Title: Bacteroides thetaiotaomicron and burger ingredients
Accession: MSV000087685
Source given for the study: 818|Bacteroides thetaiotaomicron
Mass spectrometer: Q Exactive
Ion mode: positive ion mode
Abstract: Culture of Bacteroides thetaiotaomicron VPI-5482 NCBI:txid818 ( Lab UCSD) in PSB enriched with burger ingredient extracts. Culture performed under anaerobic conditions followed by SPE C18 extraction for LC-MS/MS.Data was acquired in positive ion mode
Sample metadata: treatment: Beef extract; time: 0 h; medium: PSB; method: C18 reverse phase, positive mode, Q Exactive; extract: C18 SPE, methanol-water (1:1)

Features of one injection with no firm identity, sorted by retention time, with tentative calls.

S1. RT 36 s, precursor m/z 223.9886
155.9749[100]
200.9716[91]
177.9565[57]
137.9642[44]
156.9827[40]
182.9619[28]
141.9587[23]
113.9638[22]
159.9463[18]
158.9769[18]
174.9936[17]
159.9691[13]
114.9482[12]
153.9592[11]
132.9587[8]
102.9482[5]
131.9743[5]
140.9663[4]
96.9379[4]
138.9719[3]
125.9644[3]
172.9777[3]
Reads as inorganic or metal-containing ion.

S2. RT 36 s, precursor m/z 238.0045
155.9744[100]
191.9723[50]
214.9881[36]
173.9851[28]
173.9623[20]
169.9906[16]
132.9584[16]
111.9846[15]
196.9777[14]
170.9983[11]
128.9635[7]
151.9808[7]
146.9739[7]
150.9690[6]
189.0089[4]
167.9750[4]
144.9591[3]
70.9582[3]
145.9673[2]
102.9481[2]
Reads as inorganic or metal-containing ion.

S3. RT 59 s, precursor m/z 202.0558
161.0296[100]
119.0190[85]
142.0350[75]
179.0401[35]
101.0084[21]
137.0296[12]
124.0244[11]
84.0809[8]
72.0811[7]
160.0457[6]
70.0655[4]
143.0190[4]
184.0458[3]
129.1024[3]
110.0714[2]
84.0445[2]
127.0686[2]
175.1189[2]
Mass differences fit C2H4O2 to 142.0350. No confident formula. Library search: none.

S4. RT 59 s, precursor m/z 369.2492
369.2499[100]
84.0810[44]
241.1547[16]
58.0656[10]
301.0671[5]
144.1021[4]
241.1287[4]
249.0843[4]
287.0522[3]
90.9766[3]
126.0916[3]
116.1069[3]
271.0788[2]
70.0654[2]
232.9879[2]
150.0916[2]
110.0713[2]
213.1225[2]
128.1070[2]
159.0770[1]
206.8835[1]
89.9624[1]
Fragments with one fitting formula: 144.1021 C7H14NO2+, 126.0916 C7H12NO+, 116.1069 C6H14NO+, 84.0810 C5H10N+, 70.0654 C4H8N+, 58.0656 C3H8N+. Tentative formulas, best first: C18H33N4O4+, score 0.09. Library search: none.

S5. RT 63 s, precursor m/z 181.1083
122.0714[100] C6H8N3+ (C2H5NO lost)
110.0714[73] C5H8N3+ (C3H5NO lost)
111.0748[35]
98.9754[32]
116.9860[29]
84.0810[21] C5H10N+ (C3H3N3O lost)
181.1087[21] C8H13N4O+ precursor
134.9965[21]
86.0966[17] C5H12N+ (C3HN3O lost)
72.0811[15] C4H10N+
153.0859[15]
175.1191[15]
70.0655[14] C4H8N+
129.1023[14]
60.0449[12] C2H6NO+
130.0866[11]
164.0819[10] C8H10N3O+ (NH3 lost)
95.0604[8] C5H7N2+ (C3H6N2O lost)
84.0446[8] C4H6NO+ (C4H7N3 lost)
88.0758[7] C4H10NO+ (C4H3N3 lost)
147.1130[7]
74.0604[6] C3H8NO+
Ion formula probably C8H13N4O+. May be an in-source fragment.

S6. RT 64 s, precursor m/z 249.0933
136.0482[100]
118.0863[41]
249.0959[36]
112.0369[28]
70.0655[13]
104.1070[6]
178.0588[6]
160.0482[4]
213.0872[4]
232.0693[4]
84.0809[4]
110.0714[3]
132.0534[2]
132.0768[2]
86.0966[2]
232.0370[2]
No confident formula. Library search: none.

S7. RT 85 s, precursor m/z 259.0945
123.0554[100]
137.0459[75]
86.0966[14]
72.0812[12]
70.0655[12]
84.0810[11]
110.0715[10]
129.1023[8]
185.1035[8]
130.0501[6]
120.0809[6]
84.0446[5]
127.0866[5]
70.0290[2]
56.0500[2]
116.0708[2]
Fragments with one fitting formula: 137.0459 C5H5N4O+, 130.0501 C5H8NO3+, 129.1023 C6H13N2O+, 123.0554 C6H7N2O+, 120.0809 C8H10N+, 110.0715 C5H8N3+, 86.0966 C5H12N+, 84.0810 C5H10N+, 84.0446 C4H6NO+, 72.0812 C4H10N+, 70.0655 C4H8N+. No confident formula. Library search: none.

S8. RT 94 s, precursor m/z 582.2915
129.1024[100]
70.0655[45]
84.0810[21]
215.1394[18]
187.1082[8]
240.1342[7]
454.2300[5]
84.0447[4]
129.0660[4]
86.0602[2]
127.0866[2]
Fragments with one fitting formula: 129.1024 C6H13N2O+, 84.0810 C5H10N+, 70.0655 C4H8N+. No confident formula. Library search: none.

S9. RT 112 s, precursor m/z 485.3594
102.0915[100] C5H12NO+
485.3598[33] C26H49N2O6+ precursor
70.0656[21] C4H8N+
302.1966[8] C15H28NO5+
123.1171[8] C9H15+
84.0811[7] C5H10N+
129.1024[7] C6H13N2O+
86.0966[6] C5H12N+
128.1075[6] C7H14NO+
127.0867[5] C6H11N2O+
184.1693[3]
187.1074[2]
155.0813[2]
86.0605[2]
[M+H]+ of C26H48N2O6; best candidate, uncertain: CC1(C)CC(OC(=O)CCC(=O)OC2CC(C)(C)N(CCO)C(C)(C)C2)CC(C)(C)N1CCO.
Chance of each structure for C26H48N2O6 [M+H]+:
  CC1(C)CC(OC(=O)CCC(=O)OC2CC(C)(C)N(CCO)C(C)(C)C2)CC(C)(C)N1CCO 0.70
  CCON1C(C)(C)CC(OC(=O)CCC(=O)OC2CC(C)(C)N(OCC)C(C)(C)C2)CC1(C)C 0.04
  not listed 0.26

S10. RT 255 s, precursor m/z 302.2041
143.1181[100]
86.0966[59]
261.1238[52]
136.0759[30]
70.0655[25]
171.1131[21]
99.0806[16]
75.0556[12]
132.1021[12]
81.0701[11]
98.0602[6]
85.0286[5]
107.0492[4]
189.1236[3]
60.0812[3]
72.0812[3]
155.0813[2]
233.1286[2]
Fragments with one fitting formula: 132.1021 C6H14NO2+, 99.0806 C6H11O+, 98.0602 C5H8NO+, 86.0966 C5H12N+, 85.0286 C4H5O2+, 81.0701 C6H9+, 75.0556 C2H7N2O+, 70.0655 C4H8N+. No confident formula. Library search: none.

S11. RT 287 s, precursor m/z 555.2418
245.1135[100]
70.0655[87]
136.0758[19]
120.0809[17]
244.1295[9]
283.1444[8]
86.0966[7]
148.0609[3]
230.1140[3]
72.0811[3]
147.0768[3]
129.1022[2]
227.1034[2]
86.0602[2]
Fragments with one fitting formula: 136.0758 C8H10NO+, 120.0809 C8H10N+, 86.0966 C5H12N+, 70.0655 C4H8N+. No confident formula. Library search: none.

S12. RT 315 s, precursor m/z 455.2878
86.0966[100] C5H12N+
243.1343[100] C11H19N2O4+
215.1395[50] C10H19N2O3+
356.2190[17] C17H30N3O5+ (C5H9NO lost)
70.0656[15] C4H8N+
72.0812[9] C4H10N+
185.1649[7] C10H21N2O+
102.0550[6] C4H8NO2+
197.1284[4] C10H17N2O2+
84.0446[3]
213.1594[2]
69.0703[2]
116.0706[2]
110.0714[2]
C22H39N4O6+; most likely C22H38N4O6 as [M+H]+. No structure assigned.
Chance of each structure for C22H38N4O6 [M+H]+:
  CCC(C)C1NC(=O)C(CCC(=O)O)NC(=O)C(C(C)CC)NC(=O)C(C(C)C)NC1=O (in silico) 0.05
  CCC(C)C1NC(=O)C(CCC(=O)O)NC(=O)C(C(C)C)NC(=O)C(C(C)CC)NC1=O (in silico) 0.03
  CCC(C)C1NC(=O)C(CCC(=O)O)NC(=O)C(CC(C)C)NC(=O)C(C(C)C)NC1=O (in silico) 0.03
  not listed 0.89

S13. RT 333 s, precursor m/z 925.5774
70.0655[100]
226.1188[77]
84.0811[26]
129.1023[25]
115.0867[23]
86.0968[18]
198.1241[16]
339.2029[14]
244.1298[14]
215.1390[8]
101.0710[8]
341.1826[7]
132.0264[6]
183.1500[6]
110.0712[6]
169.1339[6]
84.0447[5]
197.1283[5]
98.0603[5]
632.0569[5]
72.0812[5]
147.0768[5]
Fragments with one fitting formula: 169.1339 C9H17N2O+, 129.1023 C6H13N2O+, 115.0867 C5H11N2O+, 110.0712 C5H8N3+, 101.0710 C4H9N2O+, 98.0603 C5H8NO+, 86.0968 C5H12N+, 84.0811 C5H10N+, 84.0447 C4H6NO+, 70.0655 C4H8N+. No confident formula. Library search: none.

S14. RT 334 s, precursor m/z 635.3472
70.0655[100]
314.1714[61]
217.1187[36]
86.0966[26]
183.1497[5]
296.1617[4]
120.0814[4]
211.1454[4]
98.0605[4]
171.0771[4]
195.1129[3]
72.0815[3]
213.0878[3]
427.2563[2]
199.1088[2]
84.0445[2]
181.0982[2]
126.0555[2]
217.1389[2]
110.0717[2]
Fragments with one fitting formula: 86.0966 C5H12N+, 70.0655 C4H8N+. No confident formula. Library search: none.

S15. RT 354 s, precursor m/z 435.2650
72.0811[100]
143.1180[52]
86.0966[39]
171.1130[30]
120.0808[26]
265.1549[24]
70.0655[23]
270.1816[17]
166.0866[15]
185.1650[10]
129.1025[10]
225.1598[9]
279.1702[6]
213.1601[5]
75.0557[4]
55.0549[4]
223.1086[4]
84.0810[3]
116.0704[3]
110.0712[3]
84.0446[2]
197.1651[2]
Tentative formulas, best first: C27H35N2O3+, score 0.74. Top candidate: [M+H]+ of C27H34N2O3. Assuming C27H35N2O3+: main product ions: 279.1702 C15H23N2O3+, 265.1549 C14H21N2O3+, 225.1598 C12H21N2O2+, 213.1601 C11H21N2O2+, 185.1650 C10H21N2O+, 171.1130 C8H15N2O2+, 166.0866 C9H12NO2+, 143.1180 C7H15N2O+, 129.1025 C6H13N2O+, 120.0808 C8H10N+, 86.0966 C5H12N+, 75.0557 C2H7N2O+, 72.0811 C4H10N+, 70.0655 C4H8N+, 55.0549 C4H7+. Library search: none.

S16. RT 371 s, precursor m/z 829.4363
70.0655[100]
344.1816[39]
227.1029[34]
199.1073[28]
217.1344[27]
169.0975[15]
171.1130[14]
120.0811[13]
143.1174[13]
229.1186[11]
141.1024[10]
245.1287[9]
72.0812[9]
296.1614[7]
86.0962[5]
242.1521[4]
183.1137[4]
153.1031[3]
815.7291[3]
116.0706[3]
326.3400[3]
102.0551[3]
Fragments with one fitting formula: 171.1130 C8H15N2O2+, 169.0975 C8H13N2O2+, 141.1024 C7H13N2O+, 120.0811 C8H10N+, 86.0962 C5H12N+, 72.0812 C4H10N+, 70.0655 C4H8N+. No confident formula. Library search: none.

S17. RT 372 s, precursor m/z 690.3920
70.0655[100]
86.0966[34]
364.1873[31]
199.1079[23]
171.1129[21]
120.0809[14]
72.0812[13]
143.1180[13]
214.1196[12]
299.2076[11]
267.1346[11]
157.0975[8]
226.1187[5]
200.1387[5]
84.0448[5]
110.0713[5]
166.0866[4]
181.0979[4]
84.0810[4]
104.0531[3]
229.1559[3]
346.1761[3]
Fragments with one fitting formula: 171.1129 C8H15N2O2+, 157.0975 C7H13N2O2+, 143.1180 C7H15N2O+, 120.0809 C8H10N+, 86.0966 C5H12N+, 72.0812 C4H10N+, 70.0655 C4H8N+. Tentative formulas, best first: C31H56N5O12+, score 0.11. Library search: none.

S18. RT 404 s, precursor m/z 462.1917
177.0332[100]
162.0222[42] C5H8NO3S+
179.0486[33]
130.0500[24] C5H8NO3+
333.1487[20] C14H25N2O5S+
230.1215[16] C11H20NO2S+
76.0219[15] C2H6NS+
70.0656[14] C4H8N+
86.0966[14] C5H12N+
231.0440[13]
84.0446[12] C4H6NO+
109.1012[10] C8H13+
387.1574[10] C17H27N2O6S+ (C2H5NO2 lost)
74.0063[10] C2H4NS+
131.0454[9] C4H7N2O3+
145.0609[7] C5H9N2O3+
72.0812[7] C4H10N+
144.0119[7] C5H6NO2S+
95.0857[7] C7H11+
233.0600[6]
116.0168[6] C4H6NOS+
92.0166[6] C2H6NOS+
C19H32N3O8S+; most likely C19H31N3O8S as [M+H]+. No structure assigned. Class: Carboxylic acids and derivatives.

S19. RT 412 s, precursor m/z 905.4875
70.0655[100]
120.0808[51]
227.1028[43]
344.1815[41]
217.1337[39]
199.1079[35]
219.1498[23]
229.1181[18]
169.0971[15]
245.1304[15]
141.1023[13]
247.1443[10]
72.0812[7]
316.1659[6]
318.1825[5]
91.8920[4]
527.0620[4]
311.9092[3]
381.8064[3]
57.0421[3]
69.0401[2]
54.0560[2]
Fragments with one fitting formula: 141.1023 C7H13N2O+, 120.0808 C8H10N+, 72.0812 C4H10N+, 70.0655 C4H8N+. No confident formula. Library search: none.

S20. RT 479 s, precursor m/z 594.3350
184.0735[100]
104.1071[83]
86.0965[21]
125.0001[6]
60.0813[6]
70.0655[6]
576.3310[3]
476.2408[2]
Fragments with one fitting formula: 104.1071 C5H14NO+, 86.0965 C5H12N+, 70.0655 C4H8N+, 60.0813 C3H10N+. No confident formula. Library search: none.

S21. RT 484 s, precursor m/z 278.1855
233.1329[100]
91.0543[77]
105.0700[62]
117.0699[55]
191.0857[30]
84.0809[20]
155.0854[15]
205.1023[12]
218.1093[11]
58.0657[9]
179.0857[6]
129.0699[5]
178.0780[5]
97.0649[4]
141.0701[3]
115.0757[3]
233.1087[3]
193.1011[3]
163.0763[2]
Fragments with one fitting formula: 129.0699 C10H9+, 117.0699 C9H9+, 105.0700 C8H9+, 91.0543 C7H7+, 84.0809 C5H10N+, 58.0657 C3H8N+. No confident formula. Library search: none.

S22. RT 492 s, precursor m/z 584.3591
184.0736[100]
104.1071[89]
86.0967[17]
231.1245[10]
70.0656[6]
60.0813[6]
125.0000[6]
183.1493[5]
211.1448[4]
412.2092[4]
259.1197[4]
Fragments with one fitting formula: 104.1071 C5H14NO+, 86.0967 C5H12N+, 70.0656 C4H8N+, 60.0813 C3H10N+. No confident formula. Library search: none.
